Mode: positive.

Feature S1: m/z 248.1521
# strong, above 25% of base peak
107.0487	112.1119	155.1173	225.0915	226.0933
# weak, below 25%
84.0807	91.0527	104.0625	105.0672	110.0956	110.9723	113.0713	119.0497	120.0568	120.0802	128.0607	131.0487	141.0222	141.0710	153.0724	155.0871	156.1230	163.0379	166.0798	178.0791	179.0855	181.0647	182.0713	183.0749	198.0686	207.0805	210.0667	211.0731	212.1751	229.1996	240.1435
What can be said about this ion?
Losses from the precursor: HCl to 212.1751. Fragments with one fitting formula: 113.0713 C5H9N2O+, 112.1119 C7H14N+, 84.0807 C5H10N+. No formula scored well. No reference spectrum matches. Retention 170 s.

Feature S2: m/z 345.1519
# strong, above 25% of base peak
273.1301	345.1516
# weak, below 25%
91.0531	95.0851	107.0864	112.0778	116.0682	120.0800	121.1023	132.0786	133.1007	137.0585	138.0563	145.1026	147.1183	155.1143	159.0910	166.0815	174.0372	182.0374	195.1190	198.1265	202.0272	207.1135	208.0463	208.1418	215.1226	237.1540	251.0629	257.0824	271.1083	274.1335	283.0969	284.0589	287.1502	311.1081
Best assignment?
Fragments with one fitting formula: 121.1023 C9H13+, 107.0864 C8H11+. No formula scored well. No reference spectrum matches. Retention 218 s.

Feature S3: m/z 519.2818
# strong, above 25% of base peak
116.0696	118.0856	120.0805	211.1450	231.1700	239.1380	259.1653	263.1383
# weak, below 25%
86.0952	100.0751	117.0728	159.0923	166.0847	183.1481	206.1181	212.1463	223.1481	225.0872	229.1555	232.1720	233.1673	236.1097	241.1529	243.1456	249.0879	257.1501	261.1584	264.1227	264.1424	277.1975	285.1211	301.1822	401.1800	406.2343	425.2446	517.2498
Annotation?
Ion C26H39N4O7+, likely [M+H]+ of C26H38N4O7; structure open. Class: Carboxylic acids and derivatives. A better scan would help confirm this. Confidence 0.85. Retention 206 s.

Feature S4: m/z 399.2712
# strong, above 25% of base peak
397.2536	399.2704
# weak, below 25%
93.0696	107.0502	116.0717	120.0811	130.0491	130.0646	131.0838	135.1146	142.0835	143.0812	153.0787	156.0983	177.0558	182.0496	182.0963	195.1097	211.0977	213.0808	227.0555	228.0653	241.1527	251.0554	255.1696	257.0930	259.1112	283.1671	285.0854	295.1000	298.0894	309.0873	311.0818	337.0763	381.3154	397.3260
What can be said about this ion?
Fragments with one fitting formula: 120.0811 C8H10N+, 116.0717 C5H10NO2+, 107.0502 C7H7O+, 93.0696 C7H9+. No formula scored well. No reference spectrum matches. Retention 215 s.

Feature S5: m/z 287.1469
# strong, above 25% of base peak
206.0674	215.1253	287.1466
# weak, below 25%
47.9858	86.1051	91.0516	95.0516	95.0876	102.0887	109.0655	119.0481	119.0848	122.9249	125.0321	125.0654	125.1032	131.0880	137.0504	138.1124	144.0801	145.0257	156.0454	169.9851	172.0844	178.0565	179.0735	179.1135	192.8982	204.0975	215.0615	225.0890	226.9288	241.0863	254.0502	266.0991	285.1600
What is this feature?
The ion is C12H24NaO6+. A better scan would help confirm this. Much of the strong signal is not assigned to this ion. Retention 194 s.

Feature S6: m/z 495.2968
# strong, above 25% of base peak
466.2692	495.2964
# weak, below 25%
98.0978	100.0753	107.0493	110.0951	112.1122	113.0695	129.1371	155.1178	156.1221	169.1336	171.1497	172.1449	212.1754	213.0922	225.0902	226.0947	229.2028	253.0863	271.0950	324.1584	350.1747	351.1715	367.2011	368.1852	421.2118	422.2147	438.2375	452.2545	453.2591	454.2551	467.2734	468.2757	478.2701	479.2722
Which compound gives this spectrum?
Losses from the precursor: NH3 to 478.2701. Ion C28H39N4O4+, likely [M+H]+ of C28H38N4O4; structure open. A better scan would help confirm this. Confidence 0.88. Retention 171 s.
Candidates for C28H38N4O4 [M+H]+, with the chance of each: O=C1CC2NCCCNCCCCN(CCCN1)C(=O)CCc1ccc(O)c(c1)Oc1ccc2cc1 (in silico), p=11% | O=C1CC2NCCCNCCCCN(CCCN1)C(=O)C(Cc1ccc(O)cc1)c1cc2ccc1O (in silico), p=3% | not listed, p=86%

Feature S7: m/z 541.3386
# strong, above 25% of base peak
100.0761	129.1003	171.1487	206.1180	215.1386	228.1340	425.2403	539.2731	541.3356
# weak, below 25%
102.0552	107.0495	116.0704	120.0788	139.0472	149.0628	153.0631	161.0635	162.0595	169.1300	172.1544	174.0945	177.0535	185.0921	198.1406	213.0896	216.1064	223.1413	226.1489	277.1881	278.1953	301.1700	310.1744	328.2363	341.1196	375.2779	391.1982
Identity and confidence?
Fragments with one fitting formula: 116.0704 C5H10NO2+, 102.0552 C4H8NO2+. No formula scored well. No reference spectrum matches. Retention 196 s.

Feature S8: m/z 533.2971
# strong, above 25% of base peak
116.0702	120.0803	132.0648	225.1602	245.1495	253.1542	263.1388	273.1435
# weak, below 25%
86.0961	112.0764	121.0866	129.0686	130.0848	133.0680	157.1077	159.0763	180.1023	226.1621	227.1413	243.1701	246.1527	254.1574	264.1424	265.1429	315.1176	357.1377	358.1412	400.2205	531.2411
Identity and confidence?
Ion C27H41N4O7+, likely [M+H]+ of C27H40N4O7; structure open. A better scan would help confirm this. Confidence 0.87. Retention 208 s.

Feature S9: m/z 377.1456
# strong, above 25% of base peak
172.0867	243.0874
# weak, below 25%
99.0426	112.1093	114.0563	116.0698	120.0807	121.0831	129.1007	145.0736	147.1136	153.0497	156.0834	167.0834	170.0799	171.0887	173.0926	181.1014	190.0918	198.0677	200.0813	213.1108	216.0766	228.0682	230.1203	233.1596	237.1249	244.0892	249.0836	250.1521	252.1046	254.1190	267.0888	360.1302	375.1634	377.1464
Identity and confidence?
[M+H]+ of C17H20N4O6, probably Riboflavin, Cc1cc2nc3c(=O)[nH]c(=O)nc-3n(CC(O)C(O)C(O)CO)c2cc1C. Class: Pteridines and derivatives. Confidence 0.78. Retention 170 s.
Candidates for C17H20N4O6 [M+H]+, with the chance of each: Riboflavin, Cc1cc2nc3c(=O)[nH]c(=O)nc-3n(CC(O)C(O)C(O)CO)c2cc1C, p=78% | Cc1cc2nc(-c3nnco3)c(=O)n(CC(O)C(O)C(O)CO)c2cc1C, p=6% | Cc1cc2nc3[nH]c(=O)n(CC(O)C(O)C(O)CO)c(=O)c3nc2cc1C, p=5% | not listed, p=11%

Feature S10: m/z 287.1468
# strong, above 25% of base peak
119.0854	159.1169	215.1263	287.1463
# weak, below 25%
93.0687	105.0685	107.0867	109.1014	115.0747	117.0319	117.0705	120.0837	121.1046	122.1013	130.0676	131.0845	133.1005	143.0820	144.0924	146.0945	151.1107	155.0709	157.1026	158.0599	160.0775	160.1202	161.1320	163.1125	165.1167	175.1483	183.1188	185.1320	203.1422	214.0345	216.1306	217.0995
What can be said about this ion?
Ion C12H24NaO6+, likely [M+Na]+ of C12H24O6; structure open. A better scan would help confirm this. Confidence 0.91. Retention 197 s.
Candidates for C12H24O6 [M+Na]+, with the chance of each: 3-[2-[2-(2-propoxyethoxy)ethoxy]ethoxy]propanoic acid, CCCOCCOCCOCCOCCC(=O)O, p=25% | CC(O)COC(C)COC(C)COC(C)C(=O)O (in silico), p=4% | CC(C)OCCOCCOCCOCCC(=O)O, p=3% | not listed, p=68%

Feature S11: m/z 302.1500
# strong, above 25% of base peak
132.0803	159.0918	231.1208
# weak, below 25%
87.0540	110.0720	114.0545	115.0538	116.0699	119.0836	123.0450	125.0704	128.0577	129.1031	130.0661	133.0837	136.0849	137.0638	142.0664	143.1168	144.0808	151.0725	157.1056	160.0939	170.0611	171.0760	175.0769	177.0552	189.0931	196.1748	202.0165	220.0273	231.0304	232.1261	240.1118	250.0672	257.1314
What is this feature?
Tentatively trp-pro, NC(Cc1c[nH]c2ccccc12)C(=O)N1CCCC1C(=O)O or a related isomer (C16H19N3O3, [M+H]+). Class: Carboxylic acids and derivatives. Confidence 0.68. Retention 169 s.
Candidates for C16H19N3O3 [M+H]+, with the chance of each: trp-pro, NC(Cc1c[nH]c2ccccc12)C(=O)N1CCCC1C(=O)O, p=47% | not listed, p=53%

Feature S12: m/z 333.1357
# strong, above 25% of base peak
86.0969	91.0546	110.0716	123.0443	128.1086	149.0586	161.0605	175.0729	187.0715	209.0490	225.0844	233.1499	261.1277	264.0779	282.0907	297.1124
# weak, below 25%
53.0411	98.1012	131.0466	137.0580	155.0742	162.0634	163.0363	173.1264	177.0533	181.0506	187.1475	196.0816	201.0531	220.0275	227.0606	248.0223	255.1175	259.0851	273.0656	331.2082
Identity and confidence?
Fragments with one fitting formula: 91.0546 C7H7+, 86.0969 C5H12N+. No formula scored well. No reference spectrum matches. Retention 162 s.

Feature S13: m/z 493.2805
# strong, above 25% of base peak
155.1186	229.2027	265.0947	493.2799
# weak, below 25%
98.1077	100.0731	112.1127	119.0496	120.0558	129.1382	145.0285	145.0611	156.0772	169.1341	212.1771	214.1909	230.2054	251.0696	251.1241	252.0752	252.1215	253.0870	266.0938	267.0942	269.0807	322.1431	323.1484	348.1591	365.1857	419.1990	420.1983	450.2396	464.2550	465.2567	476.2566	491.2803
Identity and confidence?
Ion C28H37N4O4+, likely [M+H]+ of C28H36N4O4; structure open. A better scan would help confirm this. Confidence 0.87. Retention 183 s.
Candidates for C28H36N4O4 [M+H]+, with the chance of each: O=C1C2c3cc(ccc3OC2c2ccc(O)cc2)C2CC(O)=NCCCN1CCCCNCCCN2, p=22% | O=C1CC2NCCCNCCCCN(CCCN1)C(=O)C=Cc1ccc(O)c(c1)Oc1ccc2cc1, p=12% | O=C1CC2NCCCNCCCCN(CCCN1)C(=O)C1c3c(cccc32)OC1c1ccc(O)cc1, p=12% | not listed, p=54%

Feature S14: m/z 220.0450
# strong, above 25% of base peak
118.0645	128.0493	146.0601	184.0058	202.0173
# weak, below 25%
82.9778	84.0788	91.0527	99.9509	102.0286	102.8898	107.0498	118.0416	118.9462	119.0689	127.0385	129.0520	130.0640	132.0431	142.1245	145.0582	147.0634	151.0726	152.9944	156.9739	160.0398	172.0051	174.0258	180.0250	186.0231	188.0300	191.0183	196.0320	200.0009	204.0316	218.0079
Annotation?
Fragments with one fitting formula: 107.0498 C7H7O+. No formula scored well. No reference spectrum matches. Retention 156 s.

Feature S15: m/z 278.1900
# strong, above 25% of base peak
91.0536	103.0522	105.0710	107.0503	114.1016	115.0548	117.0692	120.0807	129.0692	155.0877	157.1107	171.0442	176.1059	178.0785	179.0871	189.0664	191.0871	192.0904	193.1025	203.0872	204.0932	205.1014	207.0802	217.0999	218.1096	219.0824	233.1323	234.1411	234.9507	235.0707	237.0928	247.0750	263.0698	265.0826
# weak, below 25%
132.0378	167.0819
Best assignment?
Losses from the precursor: C2H7N to 233.1323. Fragments: 233.1323 C18H17+, 205.1014 C16H13+, 120.0807 C8H10N+, 117.0692 C9H9+. The ion is C20H24N+. Much of the strong signal is not assigned to this ion. Retention 186 s.

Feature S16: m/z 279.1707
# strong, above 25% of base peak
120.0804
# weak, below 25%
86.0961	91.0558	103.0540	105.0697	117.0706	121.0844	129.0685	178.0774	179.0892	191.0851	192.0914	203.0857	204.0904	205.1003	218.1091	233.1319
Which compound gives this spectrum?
Tentatively Phenylalanylisoleucine, CCC(C)C(NC(=O)C(N)Cc1ccccc1)C(=O)O or a related isomer (C15H22N2O3, [M+H]+). Class: Carboxylic acids and derivatives. Confidence 0.67. Retention 166 s.

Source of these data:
Sample origin: Mus musculus
Instrument: maXis
Sample: method: C18 reverse phase, positive ESI LC-MS/MS; treatment: 6SL in drinking water; treatment stage: Post-treatment; material: feces; time: day after treatment: d18
Keywords: Metabolomics
